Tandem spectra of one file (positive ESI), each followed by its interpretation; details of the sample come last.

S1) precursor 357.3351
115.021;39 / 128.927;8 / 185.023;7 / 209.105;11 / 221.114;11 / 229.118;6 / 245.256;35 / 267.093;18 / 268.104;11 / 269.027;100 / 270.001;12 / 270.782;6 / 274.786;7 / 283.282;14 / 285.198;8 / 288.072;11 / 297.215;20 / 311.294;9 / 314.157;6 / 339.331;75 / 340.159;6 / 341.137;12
Unassigned. Elutes at 2395 s.

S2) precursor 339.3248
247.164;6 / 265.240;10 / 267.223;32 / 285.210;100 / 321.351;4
Ion formula C22H43O2+; adduct and structure open. A better scan would help confirm this. Much of the strong signal is not assigned to this ion. Elutes at 2431 s.

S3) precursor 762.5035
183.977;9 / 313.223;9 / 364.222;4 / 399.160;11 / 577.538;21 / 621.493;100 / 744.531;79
Tentative composition C43H73NO8P+. Elutes at 2496 s.

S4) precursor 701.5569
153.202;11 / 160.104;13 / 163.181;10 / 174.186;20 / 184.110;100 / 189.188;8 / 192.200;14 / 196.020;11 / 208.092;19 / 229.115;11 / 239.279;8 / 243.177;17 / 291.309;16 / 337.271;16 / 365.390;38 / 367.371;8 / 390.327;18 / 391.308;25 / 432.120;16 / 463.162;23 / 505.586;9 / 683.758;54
Tentatively the lipid SM 34:2;O2 (C39H77N2O6P, [M+H]+). Elutes at 2705 s.

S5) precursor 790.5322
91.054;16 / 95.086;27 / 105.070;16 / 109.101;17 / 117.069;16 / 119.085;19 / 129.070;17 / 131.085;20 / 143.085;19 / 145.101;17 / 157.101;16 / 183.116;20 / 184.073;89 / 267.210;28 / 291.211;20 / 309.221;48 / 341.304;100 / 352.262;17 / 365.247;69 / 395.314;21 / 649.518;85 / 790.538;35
Tentative composition C45H77NO8P+. Elutes at 2705 s.
Peak formulas, by exact mass: 91.054 = C7H7+ | 95.086 = C7H11+ | 105.070 = C8H9+ | 109.101 = C8H13+ | 117.069 = C9H9+ | 119.085 = C9H11+ | 129.070 = C10H9+ | 131.085 = C10H11+ | 143.085 = C11H11+ | 145.101 = C11H13+ | 157.101 = C12H13+ | 183.116 = C14H15+ | 184.073 = C5H15NO4P+ | 267.210 = C20H27+ | 291.211 = C22H27+ | 309.221 = C22H29O+ | 341.304 = C21H41O3+ | 352.262 = C24H34NO+ | 365.247 = C25H33O2+ | 395.314 = C24H43O4+ | 649.518 = C43H69O4+ (C2H8NO4P lost) | 790.538 = C45H77NO8P+ precursor

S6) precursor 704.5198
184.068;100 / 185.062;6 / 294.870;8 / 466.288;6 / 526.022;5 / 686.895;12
Ion formula C38H75NO8P+; adduct and structure open. Much of the strong signal is not assigned to this ion. Elutes at 2716 s.

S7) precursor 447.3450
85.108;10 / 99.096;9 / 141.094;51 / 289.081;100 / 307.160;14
Tentative composition C28H47O4+. Much of the strong signal is not assigned to this ion. Elutes at 2758 s.

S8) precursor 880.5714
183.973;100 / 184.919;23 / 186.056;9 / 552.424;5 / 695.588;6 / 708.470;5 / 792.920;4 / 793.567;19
Tentative composition C52H81NO8P+. What was isolated is the M+2 isotope of that ion. Elutes at 2759 s.

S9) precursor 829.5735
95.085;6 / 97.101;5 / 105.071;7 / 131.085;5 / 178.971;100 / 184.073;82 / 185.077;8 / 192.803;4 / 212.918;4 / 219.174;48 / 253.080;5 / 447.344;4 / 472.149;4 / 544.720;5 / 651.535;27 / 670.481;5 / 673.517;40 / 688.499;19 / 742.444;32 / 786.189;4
Fragments with one fitting formula: 131.085 C10H11+, 97.101 C7H13+, 95.085 C7H11+. Elutes at 2777 s.

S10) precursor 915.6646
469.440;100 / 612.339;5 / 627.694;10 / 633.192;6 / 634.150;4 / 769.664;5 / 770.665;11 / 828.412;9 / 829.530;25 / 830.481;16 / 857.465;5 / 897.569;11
Tentative composition C56H92NaO8+. Elutes at 2799 s.
Peak formulas, by exact mass: 469.440 = C33H57O+

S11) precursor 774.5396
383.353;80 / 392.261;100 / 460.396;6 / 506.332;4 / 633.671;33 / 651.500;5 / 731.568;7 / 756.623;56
Ion formula C45H77NO7P+; adduct and structure open. Likely class: Glycerophospholipids. A better scan would help confirm this. Elutes at 2839 s.
Peak formulas, by exact mass: 383.353 = C27H45N+•

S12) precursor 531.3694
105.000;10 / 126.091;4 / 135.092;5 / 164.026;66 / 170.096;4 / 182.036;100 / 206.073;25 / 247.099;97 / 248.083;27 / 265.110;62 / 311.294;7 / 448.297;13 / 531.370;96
Formula candidates: C31H52N2O3P+ (96% of fragment height); C32H52ClN2O2+ (96% of fragment height). If right, neutral C31H51N2O3P, [M+H]+. Under C31H52N2O3P+: fragment formulas: 448.297 C26H43NO3P+, 170.096 C12H12N+, 135.092 C8H11N2+. Elutes at 2877 s.

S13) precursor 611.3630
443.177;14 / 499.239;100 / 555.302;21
Tentative composition C40H52O3P+. Likely class: Benzene and substituted derivatives. Elutes at 2927 s.
Ranked candidates for C40H51O3P [M+H]+: CC(C)(C)c1ccc(OP(Oc2ccc(-c3ccccc3)cc2)Oc2ccc(C(C)(C)C)cc2C(C)(C)C)c(C(C)(C)C)c1 (in silico) 0.10 | something else 0.90
Peak formulas, by exact mass: 443.177 = C28H28O3P+ (C12H24 lost) | 499.239 = C32H36O3P+ (C8H16 lost) | 555.302 = C36H44O3P+ (C4H8 lost)

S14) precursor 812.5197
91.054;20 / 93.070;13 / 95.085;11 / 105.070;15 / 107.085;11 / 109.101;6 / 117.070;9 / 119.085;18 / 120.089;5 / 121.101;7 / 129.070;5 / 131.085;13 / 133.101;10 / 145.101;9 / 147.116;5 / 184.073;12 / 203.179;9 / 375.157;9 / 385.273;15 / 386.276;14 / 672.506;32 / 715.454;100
Ion formula C47H75NO8P+; adduct and structure open. Elutes at 2954 s.

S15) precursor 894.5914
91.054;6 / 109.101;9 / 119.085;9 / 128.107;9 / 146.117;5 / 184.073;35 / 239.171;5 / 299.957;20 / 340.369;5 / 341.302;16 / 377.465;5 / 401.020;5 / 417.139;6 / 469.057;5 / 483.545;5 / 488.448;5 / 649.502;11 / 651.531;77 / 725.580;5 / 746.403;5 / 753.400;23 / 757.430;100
Fragments with one fitting formula: 128.107 C7H14NO+, 119.085 C9H11+, 109.101 C8H13+, 91.054 C7H7+. Elutes at 2975 s.

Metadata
Organism or sample type: Mus musculus
Instrument: LTQ Orbitrap Velos
Strain: C57BL/6J
Extract: MPLEx chloroform/methanol, lipid phase
Material: brain cortex
Treatment: wild-type West Nile virus
Time: 1 days
Method: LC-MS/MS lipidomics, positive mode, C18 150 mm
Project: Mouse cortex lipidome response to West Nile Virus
Keywords: omics, lipidomics, WNV
